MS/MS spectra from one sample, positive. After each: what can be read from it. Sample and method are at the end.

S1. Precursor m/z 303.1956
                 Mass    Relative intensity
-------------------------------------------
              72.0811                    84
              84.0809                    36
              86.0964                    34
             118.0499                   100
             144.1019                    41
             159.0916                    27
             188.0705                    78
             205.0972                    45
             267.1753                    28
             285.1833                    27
Neutral losses: 2 H2O to 267.1753. Fragments with one fitting formula: 86.0964 C5H12N+, 84.0809 C5H10N+, 72.0811 C4H10N+. RT 114 s.

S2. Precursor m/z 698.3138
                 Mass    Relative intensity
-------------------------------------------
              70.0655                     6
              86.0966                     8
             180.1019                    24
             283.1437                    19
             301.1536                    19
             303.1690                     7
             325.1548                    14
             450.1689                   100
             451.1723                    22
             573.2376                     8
Fragments with one fitting formula: 86.0966 C5H12N+, 70.0655 C4H8N+. RT 191 s.

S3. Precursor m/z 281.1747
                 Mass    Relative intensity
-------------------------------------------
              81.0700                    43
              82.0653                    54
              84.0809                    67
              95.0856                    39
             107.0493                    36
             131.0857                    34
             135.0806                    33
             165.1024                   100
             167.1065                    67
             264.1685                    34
Fragments with one fitting formula: 135.0806 C9H11O+, 131.0857 C10H11+, 107.0493 C7H7O+, 95.0856 C7H11+, 84.0809 C5H10N+, 82.0653 C5H8N+, 81.0700 C6H9+. Ranked ion formulas (unconfirmed): C10H26N4O3P+, score 0.14. RT 153 s.

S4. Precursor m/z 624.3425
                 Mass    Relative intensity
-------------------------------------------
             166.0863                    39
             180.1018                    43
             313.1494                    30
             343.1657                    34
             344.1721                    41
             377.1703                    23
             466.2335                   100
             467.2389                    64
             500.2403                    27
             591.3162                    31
Unknown. RT 188 s.

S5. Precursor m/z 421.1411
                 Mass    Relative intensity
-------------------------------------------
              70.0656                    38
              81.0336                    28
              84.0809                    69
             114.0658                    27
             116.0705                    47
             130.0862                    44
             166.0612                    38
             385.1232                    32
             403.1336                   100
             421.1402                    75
Fragments with one fitting formula: 116.0705 C5H10NO2+, 114.0658 C4H8N3O+, 84.0809 C5H10N+, 81.0336 C5H5O+, 70.0656 C4H8N+. RT 21 s.

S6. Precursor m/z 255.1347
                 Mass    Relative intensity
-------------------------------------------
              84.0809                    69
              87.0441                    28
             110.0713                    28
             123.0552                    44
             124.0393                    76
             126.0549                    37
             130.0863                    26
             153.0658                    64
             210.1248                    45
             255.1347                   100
Ion formula probably C12H19N2O4+. This scan alone may not settle the call. Confidence 0.65. RT 19 s.
Fragment ions: 84.0809 = C5H10N+ | 87.0441 = C4H7O2+ | 123.0552 = C6H7N2O+ | 124.0393 = C6H6NO2+ | 126.0549 = C6H8NO2+ | 130.0863 = C6H12NO2+ | 153.0658 = C7H9N2O2+ | 255.1347 = C12H19N2O4+ precursor

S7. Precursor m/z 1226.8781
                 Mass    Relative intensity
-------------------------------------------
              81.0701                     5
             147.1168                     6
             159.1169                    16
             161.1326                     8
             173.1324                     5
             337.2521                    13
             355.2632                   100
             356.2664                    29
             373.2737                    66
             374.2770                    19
Fragments with one fitting formula: 173.1324 C13H17+, 161.1326 C12H17+, 159.1169 C12H15+, 147.1168 C11H15+. RT 234 s.

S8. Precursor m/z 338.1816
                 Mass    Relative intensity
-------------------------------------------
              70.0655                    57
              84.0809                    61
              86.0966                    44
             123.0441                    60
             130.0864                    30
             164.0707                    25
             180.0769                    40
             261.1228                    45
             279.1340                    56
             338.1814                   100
Ion C15H24N5O4+, likely [M+H]+ of C15H23N5O4; structure open. Confidence 0.72. RT 106 s.
Fragment ions: 70.0655 = C4H8N+ | 84.0809 = C5H10N+ | 86.0966 = C5H12N+ | 123.0441 = C7H7O2+ | 130.0864 = C6H12NO2+ | 164.0707 = C9H10NO2+ | 180.0769 = C8H10N3O2+ | 261.1228 = C14H17N2O3+ | 279.1340 = C14H19N2O4+ | 338.1814 = C15H24N5O4+ precursor
Structure candidates for C15H23N5O4 [M+H]+, most likely first: 0.34 Kyotorphin, N=C(N)NCCCC(NC(=O)C(N)Cc1ccc(O)cc1)C(=O)O | 0.09 Arginyltyrosine, N=C(N)NCCCC(N)C(=O)NC(Cc1ccc(O)cc1)C(=O)O | 0.57 none of these

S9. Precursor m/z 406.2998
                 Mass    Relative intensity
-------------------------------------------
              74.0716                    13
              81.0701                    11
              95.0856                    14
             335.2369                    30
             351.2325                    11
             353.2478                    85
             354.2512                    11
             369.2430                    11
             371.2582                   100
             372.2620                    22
Fragments with one fitting formula: 95.0856 C7H11+, 81.0701 C6H9+, 74.0716 C2H8N3+. RT 217 s.

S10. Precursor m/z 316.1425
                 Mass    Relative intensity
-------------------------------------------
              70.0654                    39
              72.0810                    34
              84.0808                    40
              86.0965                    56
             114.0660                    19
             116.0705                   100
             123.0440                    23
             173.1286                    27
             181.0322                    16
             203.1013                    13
Fragments with one fitting formula: 173.1286 C8H17N2O2+, 116.0705 C5H10NO2+, 114.0660 C4H8N3O+, 86.0965 C5H12N+, 84.0808 C5H10N+, 72.0810 C4H10N+, 70.0654 C4H8N+. RT 54 s.

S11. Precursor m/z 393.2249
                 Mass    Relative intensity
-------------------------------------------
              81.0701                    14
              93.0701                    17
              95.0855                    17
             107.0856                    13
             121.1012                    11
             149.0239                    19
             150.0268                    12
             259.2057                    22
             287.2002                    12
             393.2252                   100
Fragments with one fitting formula: 107.0856 C8H11+, 95.0855 C7H11+, 93.0701 C7H9+, 81.0701 C6H9+. RT 189 s.

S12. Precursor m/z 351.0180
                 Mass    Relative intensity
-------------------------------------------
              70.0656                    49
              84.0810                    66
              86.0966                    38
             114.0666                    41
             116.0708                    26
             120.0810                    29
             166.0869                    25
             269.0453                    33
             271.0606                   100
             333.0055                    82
Neutral losses: SO3 to 271.0606. Fragments with one fitting formula: 120.0810 C8H10N+, 116.0708 C5H10NO2+, 86.0966 C5H12N+, 84.0810 C5H10N+, 70.0656 C4H8N+. RT 87 s.

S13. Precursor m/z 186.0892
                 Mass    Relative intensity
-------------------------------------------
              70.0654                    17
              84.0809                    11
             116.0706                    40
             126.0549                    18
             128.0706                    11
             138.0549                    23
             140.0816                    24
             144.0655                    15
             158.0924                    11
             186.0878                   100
Ion C7H12N3O3+, likely [M+H]+ of C7H11N3O3; structure open. Confidence 0.88. RT 20 s.
Fragment ions: 70.0654 = C4H8N+ | 84.0809 = C5H10N+ | 116.0706 = C5H10NO2+ | 126.0549 = C6H8NO2+ | 128.0706 = C6H10NO2+ | 140.0816 = C6H10N3O+ | 144.0655 = C6H10NO3+ | 158.0924 = C6H12N3O2+ | 186.0878 = C7H12N3O3+ precursor

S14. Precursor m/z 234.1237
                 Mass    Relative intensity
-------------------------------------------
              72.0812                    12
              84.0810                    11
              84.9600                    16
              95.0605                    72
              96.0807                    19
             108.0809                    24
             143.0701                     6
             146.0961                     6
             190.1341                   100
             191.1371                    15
Ion formula probably C12H16N3O2+. Confidence 0.65. RT 69 s.
Fragment ions: 72.0812 = C4H10N+ | 84.0810 = C5H10N+ | 95.0605 = C5H7N2+ | 96.0807 = C6H10N+ | 108.0809 = C7H10N+ | 146.0961 = C10H12N+ | 190.1341 = C11H16N3+
Structure candidates for C12H15N3O2 [M+H]+, most likely first: 0.41 Cc1ccc(C)n1C(Cc1cnc[nH]1)C(=O)O | 0.09 Cc1cc(C(=O)O)c(C)n1CCc1cnc[nH]1 | 0.50 none of these

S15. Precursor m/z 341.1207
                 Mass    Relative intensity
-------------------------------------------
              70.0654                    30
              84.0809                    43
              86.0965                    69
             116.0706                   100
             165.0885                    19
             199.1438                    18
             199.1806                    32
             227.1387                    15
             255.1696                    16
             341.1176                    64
Neutral losses: C6H8O6 to 165.0885. Fragments with one fitting formula: 116.0706 C5H10NO2+, 86.0965 C5H12N+, 84.0809 C5H10N+, 70.0654 C4H8N+. RT 126 s.

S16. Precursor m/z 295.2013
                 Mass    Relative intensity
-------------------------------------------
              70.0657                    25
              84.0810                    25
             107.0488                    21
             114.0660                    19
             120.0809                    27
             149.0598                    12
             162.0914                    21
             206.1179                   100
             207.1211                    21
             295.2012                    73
The ion is C16H27N2O3+. This scan alone may not settle the call. Confidence 0.94. RT 59 s.
Fragment ions: 70.0657 = C4H8N+ | 84.0810 = C5H10N+ | 107.0488 = C7H7O+ | 120.0809 = C8H10N+ | 149.0598 = C9H9O2+ | 162.0914 = C10H12NO+ | 206.1179 = C12H16NO2+ | 295.2012 = C16H27N2O3+ precursor
Structure candidates for C16H23NO3 [M+NH4]+, most likely first: 0.13 Phe-C7:0, CCCCCCC(=O)NC(Cc1ccccc1)C(=O)O | 0.87 none of these

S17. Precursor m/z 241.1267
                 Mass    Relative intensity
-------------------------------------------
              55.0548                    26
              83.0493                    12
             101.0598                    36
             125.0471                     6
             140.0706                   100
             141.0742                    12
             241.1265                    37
Ion formula probably C12H18NO4+. The selected precursor is its M+1 isotope peak. Confidence 0.75. RT 70 s.

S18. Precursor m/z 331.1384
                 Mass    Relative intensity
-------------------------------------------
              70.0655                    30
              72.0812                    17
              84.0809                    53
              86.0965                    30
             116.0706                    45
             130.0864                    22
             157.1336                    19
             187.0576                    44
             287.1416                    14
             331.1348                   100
Fragments with one fitting formula: 157.1336 C8H17N2O+, 130.0864 C6H12NO2+, 116.0706 C5H10NO2+, 86.0965 C5H12N+, 84.0809 C5H10N+, 72.0812 C4H10N+, 70.0655 C4H8N+. RT 31 s.

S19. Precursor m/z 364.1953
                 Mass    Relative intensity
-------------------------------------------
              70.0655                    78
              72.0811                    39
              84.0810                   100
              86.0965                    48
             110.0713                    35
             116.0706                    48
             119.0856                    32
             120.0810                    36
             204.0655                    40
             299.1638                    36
Fragments with one fitting formula: 120.0810 C8H10N+, 119.0856 C9H11+, 116.0706 C5H10NO2+, 110.0713 C5H8N3+, 86.0965 C5H12N+, 84.0810 C5H10N+, 72.0811 C4H10N+, 70.0655 C4H8N+. Ranked ion formulas (unconfirmed): C20H30NO3S+, score 0.21. RT 126 s.

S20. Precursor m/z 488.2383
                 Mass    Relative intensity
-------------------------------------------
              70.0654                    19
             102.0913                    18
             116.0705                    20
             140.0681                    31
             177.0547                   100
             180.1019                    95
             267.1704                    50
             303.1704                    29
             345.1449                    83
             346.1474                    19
Fragments with one fitting formula: 116.0705 C5H10NO2+, 102.0913 C5H12NO+, 70.0654 C4H8N+. RT 179 s.

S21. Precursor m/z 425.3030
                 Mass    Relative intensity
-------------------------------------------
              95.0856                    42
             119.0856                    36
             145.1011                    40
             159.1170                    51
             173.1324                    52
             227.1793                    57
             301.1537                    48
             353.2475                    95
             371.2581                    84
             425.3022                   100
Fragments with one fitting formula: 173.1324 C13H17+, 159.1170 C12H15+, 145.1011 C11H13+, 119.0856 C9H11+, 95.0856 C7H11+. RT 212 s.

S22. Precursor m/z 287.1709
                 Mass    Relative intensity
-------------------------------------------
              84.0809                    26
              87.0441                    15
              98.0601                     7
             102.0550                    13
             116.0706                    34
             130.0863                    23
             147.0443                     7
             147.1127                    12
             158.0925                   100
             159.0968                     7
Ion formula probably C12H23N4O4+. This ion alone may not settle the call. Confidence 0.59. RT 51 s.
Fragment ions: 84.0809 = C5H10N+ | 87.0441 = C4H7O2+ | 98.0601 = C5H8NO+ | 102.0550 = C4H8NO2+ | 116.0706 = C5H10NO2+ | 130.0863 = C6H12NO2+ | 147.0443 = C9H7O2+ | 147.1127 = C6H15N2O2+ | 158.0925 = C6H12N3O2+

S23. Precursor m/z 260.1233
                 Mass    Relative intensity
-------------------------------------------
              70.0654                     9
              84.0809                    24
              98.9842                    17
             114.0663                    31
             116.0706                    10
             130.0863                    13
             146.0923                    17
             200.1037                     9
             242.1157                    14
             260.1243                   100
Ion formula probably C10H18N3O5+. Confidence 0.70. RT 21 s.
Fragment ions: 70.0654 = C4H8N+ | 84.0809 = C5H10N+ | 114.0663 = C4H8N3O+ | 130.0863 = C6H12NO2+ | 146.0923 = C5H12N3O2+ | 200.1037 = C8H14N3O3+ | 260.1243 = C10H18N3O5+ precursor

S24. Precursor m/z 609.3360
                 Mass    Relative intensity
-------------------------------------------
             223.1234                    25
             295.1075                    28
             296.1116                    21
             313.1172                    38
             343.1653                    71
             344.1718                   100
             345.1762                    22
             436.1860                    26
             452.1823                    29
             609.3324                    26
No confident match or formula. RT 172 s.

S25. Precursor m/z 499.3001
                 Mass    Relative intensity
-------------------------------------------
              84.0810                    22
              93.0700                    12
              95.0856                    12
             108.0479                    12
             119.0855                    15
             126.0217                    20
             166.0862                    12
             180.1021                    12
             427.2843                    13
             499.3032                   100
Fragments with one fitting formula: 119.0855 C9H11+, 95.0856 C7H11+, 93.0700 C7H9+, 84.0810 C5H10N+. RT 202 s.

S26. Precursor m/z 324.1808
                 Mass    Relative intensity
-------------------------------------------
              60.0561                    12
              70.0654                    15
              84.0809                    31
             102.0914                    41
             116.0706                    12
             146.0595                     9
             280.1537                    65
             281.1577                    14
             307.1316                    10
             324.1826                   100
Ranked ion formulas (unconfirmed): C17H26NO5+, score 0.60. If C17H26NO5+: main product ions: 280.1537 C15H22NO4+, 146.0595 C9H8NO+, 116.0706 C5H10NO2+, 102.0914 C5H12NO+, 84.0809 C5H10N+, 70.0654 C4H8N+. RT 34 s.

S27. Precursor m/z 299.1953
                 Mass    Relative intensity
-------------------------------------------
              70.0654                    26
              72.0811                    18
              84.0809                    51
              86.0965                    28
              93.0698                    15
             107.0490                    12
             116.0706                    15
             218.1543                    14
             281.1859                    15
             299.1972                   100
Neutral losses: H2O to 281.1859. Ranked ion formulas (unconfirmed): C15H27N2O4+, score 0.80. The first would be C15H26N2O4 as [M+H]+. If C15H27N2O4+: peaks explained: 281.1859 C15H25N2O3+, 218.1543 C14H20NO+, 116.0706 C5H10NO2+, 107.0490 C7H7O+, 93.0698 C7H9+, 86.0965 C5H12N+, 84.0809 C5H10N+, 72.0811 C4H10N+, 70.0654 C4H8N+. RT 124 s.

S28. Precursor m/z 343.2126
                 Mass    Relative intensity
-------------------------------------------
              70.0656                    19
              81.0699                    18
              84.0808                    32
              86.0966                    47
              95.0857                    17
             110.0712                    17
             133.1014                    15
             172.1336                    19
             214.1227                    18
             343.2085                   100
Fragments with one fitting formula: 172.1336 C9H18NO2+, 110.0712 C5H8N3+, 95.0857 C7H11+, 86.0966 C5H12N+, 84.0808 C5H10N+, 81.0699 C6H9+, 70.0656 C4H8N+. RT 149 s.

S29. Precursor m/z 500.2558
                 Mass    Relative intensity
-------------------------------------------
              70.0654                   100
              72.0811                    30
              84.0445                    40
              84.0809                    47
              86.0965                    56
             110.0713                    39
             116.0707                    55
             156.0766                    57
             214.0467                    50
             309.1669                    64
Fragments with one fitting formula: 156.0766 C6H10N3O2+, 116.0707 C5H10NO2+, 110.0713 C5H8N3+, 86.0965 C5H12N+, 84.0809 C5H10N+, 84.0445 C4H6NO+, 72.0811 C4H10N+, 70.0654 C4H8N+. RT 115 s.

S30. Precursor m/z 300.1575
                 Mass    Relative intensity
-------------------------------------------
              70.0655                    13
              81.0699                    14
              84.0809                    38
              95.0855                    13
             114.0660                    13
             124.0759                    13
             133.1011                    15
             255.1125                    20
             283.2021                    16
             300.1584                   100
Fragments with one fitting formula: 124.0759 C7H10NO+, 114.0660 C4H8N3O+, 95.0855 C7H11+, 84.0809 C5H10N+, 81.0699 C6H9+, 70.0655 C4H8N+. RT 146 s.

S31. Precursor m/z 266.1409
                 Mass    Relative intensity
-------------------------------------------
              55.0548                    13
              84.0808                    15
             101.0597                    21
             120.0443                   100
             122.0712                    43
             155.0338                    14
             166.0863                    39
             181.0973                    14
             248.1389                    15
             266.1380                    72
Fragments with one fitting formula: 122.0712 C6H8N3+, 101.0597 C5H9O2+, 84.0808 C5H10N+, 55.0548 C4H7+. RT 35 s.

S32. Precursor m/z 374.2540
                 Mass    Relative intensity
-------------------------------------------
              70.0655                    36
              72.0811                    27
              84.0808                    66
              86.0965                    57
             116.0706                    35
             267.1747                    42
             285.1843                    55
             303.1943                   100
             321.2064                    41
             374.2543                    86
Ranked ion formulas (unconfirmed): C19H36NO6+, score 0.57. If C19H36NO6+: assigned ions: 321.2064 C19H29O4+, 303.1943 C19H27O3+, 285.1843 C19H25O2+, 116.0706 C5H10NO2+, 86.0965 C5H12N+, 84.0808 C5H10N+, 72.0811 C4H10N+, 70.0655 C4H8N+. RT 114 s.

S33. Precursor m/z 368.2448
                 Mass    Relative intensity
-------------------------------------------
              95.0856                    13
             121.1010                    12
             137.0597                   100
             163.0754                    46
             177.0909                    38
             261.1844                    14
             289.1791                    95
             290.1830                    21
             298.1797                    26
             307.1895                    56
Ion formula probably C20H34NO5+. This scan alone may not settle the call. Confidence 0.78. RT 198 s.
Fragment ions: 95.0856 = C7H11+ | 137.0597 = C8H9O2+ | 163.0754 = C10H11O2+ | 177.0909 = C11H13O2+ | 261.1844 = C17H25O2+ | 289.1791 = C18H25O3+ | 298.1797 = C19H24NO2+ | 307.1895 = C18H27O4+

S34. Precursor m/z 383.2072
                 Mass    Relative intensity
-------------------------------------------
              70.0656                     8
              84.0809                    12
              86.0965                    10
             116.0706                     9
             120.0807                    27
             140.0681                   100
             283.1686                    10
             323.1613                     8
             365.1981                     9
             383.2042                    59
Fragments with one fitting formula: 120.0807 C8H10N+, 116.0706 C5H10NO2+, 86.0965 C5H12N+, 84.0809 C5H10N+, 70.0656 C4H8N+. RT 135 s.

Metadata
Organism or sample type: Mus musculus
Instrument: Q Exactive
Study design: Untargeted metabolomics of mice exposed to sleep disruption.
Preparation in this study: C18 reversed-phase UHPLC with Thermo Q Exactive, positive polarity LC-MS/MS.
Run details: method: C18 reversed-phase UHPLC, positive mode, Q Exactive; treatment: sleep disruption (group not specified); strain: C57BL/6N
Study: ONR MouseStudy
